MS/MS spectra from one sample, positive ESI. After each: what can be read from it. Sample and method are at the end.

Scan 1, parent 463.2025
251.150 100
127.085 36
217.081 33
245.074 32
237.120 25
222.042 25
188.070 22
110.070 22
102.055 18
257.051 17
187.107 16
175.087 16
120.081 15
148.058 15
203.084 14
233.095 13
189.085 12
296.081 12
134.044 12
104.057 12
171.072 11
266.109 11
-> By mass alone: 120.081 C8H10N+, 102.055 C4H8NO2+. Formula: undetermined. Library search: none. RT = 46 s

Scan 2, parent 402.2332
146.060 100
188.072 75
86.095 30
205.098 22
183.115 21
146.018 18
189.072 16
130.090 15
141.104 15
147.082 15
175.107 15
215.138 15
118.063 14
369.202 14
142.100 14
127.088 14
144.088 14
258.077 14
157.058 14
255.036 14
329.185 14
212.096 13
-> By mass alone: 86.095 C5H12N+. Formula: undetermined. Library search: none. RT = 130 s

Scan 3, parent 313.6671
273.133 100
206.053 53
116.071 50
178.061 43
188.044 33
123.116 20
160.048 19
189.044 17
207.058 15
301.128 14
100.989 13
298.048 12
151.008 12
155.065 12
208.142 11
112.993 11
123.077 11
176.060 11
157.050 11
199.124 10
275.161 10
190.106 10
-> Formula: undetermined. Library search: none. RT = 293 s

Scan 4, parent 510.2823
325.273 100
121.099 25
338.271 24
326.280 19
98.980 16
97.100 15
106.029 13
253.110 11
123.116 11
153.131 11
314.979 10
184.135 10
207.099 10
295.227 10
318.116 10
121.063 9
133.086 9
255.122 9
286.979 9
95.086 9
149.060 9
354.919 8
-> Probably LPS 17:1, C23H44NO9P, as [M+H]+. RT = 381 s.
Peak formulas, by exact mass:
325.273 = C20H37O3+
295.227 = C18H31O3+
255.122 = C13H19O5+
207.099 = C12H15O3+
149.060 = C9H9O2+
133.086 = C6H13O3+
123.116 = C9H15+
106.029 = C6H4NO+
97.100 = C7H13+
95.086 = C7H11+

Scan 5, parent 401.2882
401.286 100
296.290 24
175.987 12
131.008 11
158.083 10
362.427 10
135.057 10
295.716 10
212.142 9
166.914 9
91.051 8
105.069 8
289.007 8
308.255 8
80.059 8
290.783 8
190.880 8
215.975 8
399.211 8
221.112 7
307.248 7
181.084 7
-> By mass alone: 105.069 C8H9+. Formula: undetermined. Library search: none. RT = 409 s

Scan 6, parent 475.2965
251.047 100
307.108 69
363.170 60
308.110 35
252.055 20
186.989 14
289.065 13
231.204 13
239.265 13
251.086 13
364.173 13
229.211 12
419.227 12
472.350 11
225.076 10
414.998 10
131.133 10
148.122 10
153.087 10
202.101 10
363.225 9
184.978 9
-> Likely formula C28H43O4P ([M+H]+, ion C28H44O4P+). RT = 491 s

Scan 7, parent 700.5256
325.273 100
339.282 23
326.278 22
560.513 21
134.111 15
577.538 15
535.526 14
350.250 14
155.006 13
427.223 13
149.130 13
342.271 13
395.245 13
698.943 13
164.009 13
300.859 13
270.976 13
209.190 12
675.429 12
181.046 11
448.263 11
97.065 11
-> Best ion formula, uncertain: C39H75NO7P+. Class: Glycerophospholipids. RT = 557 s.
Peak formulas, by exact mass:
560.513 = C33H71NO3P+
325.273 = C20H37O3+
209.190 = C14H25O+
97.065 = C6H9O+

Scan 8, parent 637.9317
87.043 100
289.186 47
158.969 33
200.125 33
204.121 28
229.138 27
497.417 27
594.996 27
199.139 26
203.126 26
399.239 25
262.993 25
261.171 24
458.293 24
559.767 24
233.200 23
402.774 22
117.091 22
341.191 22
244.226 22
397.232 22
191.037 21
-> By mass alone: 117.091 C6H13O2+, 87.043 C4H7O2+. Formula: undetermined. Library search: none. RT = 565 s

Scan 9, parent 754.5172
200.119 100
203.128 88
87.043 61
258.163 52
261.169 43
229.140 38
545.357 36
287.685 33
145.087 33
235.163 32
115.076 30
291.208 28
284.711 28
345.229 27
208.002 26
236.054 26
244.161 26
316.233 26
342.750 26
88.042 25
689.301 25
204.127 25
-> By mass alone: 115.076 C6H11O2+, 87.043 C4H7O2+. Formula: undetermined. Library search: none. RT = 613 s

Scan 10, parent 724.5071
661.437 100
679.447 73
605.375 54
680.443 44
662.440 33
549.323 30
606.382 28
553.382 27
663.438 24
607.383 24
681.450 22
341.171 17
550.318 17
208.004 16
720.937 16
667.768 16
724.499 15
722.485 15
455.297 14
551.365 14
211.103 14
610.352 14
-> Neutral losses: C2H7N to 679.447. Formula: undetermined. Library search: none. RT = 654 s

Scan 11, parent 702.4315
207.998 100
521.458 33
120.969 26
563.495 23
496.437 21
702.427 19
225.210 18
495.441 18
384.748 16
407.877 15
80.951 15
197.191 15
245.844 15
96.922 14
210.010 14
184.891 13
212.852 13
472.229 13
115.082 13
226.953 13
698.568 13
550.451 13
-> Best ion formula, uncertain: C34H66NNaO10P+. RT = 796 s

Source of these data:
Study organism: Homo sapiens
MS platform: maXis
Study design: Clinical bacterial isolates from cystic fibrosis patients were grown on Todd Hewitt agar and profiled by LC-MS. Runs include isolates of several species plus blanks and mixed controls.
Preparation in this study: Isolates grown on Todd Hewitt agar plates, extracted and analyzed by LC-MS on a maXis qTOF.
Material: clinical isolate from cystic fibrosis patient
Medium: Todd Hewitt agar
Title: CF Strains Todd Hewitt Agar
